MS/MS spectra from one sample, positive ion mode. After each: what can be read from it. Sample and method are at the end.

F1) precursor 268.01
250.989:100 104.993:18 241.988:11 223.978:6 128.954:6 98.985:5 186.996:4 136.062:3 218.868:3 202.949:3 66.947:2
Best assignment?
Reads as inorganic or metal-containing ion. Estimated probability 0.80. tR 1279 s.

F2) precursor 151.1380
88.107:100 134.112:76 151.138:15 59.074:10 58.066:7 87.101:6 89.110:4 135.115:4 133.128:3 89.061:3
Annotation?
No confident match or formula. tR 1279 s.

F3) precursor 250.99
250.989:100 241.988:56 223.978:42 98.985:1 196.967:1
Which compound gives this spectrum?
Reads as inorganic or metal-containing ion. Estimated probability 0.80. tR 1280 s.

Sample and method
Source: Avena barbata
Mass spectrometer: Q Exactive
Preparation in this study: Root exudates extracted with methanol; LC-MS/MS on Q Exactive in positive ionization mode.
Setting: hydroponic culture
Method: positive mode, MS/MS, Q Exactive
Time: 6 weeks
Material: root exudate
Extract: methanol
Study: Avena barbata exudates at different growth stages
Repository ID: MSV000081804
